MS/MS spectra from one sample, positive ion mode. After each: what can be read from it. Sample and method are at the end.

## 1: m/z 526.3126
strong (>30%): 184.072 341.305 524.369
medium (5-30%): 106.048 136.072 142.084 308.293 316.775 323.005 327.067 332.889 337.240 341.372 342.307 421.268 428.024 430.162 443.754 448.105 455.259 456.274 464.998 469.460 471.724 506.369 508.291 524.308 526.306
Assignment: Ion formula C24H49NO9P+; adduct and structure open. A better scan would help confirm this. Elutes at 328 s.

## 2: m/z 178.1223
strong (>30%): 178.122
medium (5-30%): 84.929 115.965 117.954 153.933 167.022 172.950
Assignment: Ion formula probably C11H16NO+. Elutes at 329 s.

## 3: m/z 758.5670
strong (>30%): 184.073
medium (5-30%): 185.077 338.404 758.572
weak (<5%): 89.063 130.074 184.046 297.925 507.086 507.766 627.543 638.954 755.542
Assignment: Ion C42H81NO8P+, likely [M+H]+ of C42H80NO8P; structure open. Class: Glycerophospholipids. (p = 0.98). Elutes at 350 s.
Fragment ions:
184.073 = C5H15NO4P+
758.572 = C42H81NO8P+ (precursor)

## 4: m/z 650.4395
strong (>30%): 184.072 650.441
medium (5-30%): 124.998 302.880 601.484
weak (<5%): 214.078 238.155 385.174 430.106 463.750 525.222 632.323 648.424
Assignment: Likely the lipid PC 25:1;O (C33H64NO9P, [M+H]+). (p = 0.75). Elutes at 352 s.
Fragment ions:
184.072 = C5H15NO4P+
650.441 = C33H65NO9P+ (precursor)

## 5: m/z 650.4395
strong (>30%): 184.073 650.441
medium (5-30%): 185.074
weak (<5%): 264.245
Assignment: Tentatively the lipid PC 25:1;O (C33H64NO9P, [M+H]+). A better scan would help confirm this. (p = 0.69). Elutes at 352 s.
Fragment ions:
184.073 = C5H15NO4P+
650.441 = C33H65NO9P+ (precursor)

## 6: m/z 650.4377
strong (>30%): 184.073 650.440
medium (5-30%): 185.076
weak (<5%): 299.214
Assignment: Tentatively the lipid PC 25:1;O (C33H64NO9P, [M+H]+). (p = 0.52). Elutes at 354 s.
Fragment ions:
184.073 = C5H15NO4P+
650.440 = C33H65NO9P+ (precursor)

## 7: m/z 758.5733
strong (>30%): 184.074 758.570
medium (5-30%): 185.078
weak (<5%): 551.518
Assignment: Ion formula C42H81NO8P+; adduct and structure open. A better scan would help confirm this. Elutes at 361 s.

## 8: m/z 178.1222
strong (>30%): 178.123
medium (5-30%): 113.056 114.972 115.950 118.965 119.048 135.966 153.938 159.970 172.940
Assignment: Ion formula probably C11H16NO+. Elutes at 361 s.

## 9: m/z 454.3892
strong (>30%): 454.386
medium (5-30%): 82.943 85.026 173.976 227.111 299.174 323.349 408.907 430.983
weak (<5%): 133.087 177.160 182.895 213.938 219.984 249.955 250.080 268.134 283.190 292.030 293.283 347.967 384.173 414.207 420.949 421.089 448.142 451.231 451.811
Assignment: Ion formula probably C27H52NO4+. A better scan would help confirm this. Elutes at 366 s.

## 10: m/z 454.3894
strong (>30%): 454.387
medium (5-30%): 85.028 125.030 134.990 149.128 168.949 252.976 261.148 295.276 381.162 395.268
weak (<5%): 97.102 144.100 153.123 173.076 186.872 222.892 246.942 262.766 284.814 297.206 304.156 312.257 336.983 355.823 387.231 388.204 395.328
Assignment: Ion formula probably C27H52NO4+. A better scan would help confirm this. Elutes at 368 s.

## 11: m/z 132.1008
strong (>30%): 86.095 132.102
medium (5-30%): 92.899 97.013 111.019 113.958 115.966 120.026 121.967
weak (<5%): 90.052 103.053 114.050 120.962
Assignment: Mass differences fit CH2O2 to 86.095. Low-mass fragments fit 86.095 C5H12N+. Elutes at 386 s.

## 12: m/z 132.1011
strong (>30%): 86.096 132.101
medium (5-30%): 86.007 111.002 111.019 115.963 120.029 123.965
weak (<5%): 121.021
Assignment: Ion C6H14NO2+, likely [M+H]+ of C6H13NO2; structure open. A better scan would help confirm this. (p = 0.82). Elutes at 387 s.
Fragment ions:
86.096 = C5H12N+ loss of CH2O2
132.101 = C6H14NO2+ (precursor)
Possible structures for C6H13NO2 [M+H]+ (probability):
Isoleucine, CCC(C)C(N)C(=O)O 24%
Leucine, CC(C)CC(N)C(=O)O 3%
other 73%

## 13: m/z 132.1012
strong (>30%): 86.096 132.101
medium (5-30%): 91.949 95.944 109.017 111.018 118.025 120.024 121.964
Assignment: Ion formula C6H14NO2+; adduct and structure open. A better scan would help confirm this. Elutes at 387 s.

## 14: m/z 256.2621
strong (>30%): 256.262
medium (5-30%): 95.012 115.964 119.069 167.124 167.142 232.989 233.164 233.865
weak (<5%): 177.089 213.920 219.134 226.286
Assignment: Ion formula probably C16H34NO+. A better scan would help confirm this. Elutes at 388 s.

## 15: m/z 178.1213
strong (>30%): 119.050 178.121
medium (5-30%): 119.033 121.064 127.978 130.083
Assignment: Ion formula C11H16NO+; adduct and structure open. A better scan would help confirm this. Elutes at 395 s.

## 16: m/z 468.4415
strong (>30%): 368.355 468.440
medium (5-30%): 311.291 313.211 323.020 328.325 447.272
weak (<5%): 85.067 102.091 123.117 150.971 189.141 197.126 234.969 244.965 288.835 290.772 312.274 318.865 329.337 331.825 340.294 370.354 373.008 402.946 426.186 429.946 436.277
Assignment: Ion formula probably C29H58NO3+. Elutes at 396 s.

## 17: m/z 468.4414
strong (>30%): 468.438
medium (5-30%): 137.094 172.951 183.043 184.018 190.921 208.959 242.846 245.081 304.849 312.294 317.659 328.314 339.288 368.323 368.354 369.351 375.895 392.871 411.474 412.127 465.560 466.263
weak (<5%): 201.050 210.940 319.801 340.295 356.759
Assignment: Ion formula probably C29H58NO3+. A better scan would help confirm this. Elutes at 399 s.

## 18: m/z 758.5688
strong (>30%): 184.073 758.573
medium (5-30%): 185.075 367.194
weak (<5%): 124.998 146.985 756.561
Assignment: Ion C42H81NO8P+, likely [M+H]+ of C42H80NO8P; structure open. Class: Glycerophospholipids. (p = 0.99). Elutes at 409 s.
Fragment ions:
184.073 = C5H15NO4P+
758.573 = C42H81NO8P+ (precursor)

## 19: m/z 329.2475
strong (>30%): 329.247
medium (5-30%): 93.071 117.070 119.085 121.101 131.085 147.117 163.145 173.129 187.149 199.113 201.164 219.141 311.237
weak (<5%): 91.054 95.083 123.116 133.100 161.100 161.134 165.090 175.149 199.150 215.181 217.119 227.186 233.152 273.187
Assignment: Ion formula C22H33O2+; adduct and structure open. Elutes at 410 s.

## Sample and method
Species: Mus musculus
Instrument: Bruker impact HD (Q-TOF)
Study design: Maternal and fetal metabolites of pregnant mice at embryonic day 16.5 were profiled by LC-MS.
Time: embryonic day 16.5
Dataset: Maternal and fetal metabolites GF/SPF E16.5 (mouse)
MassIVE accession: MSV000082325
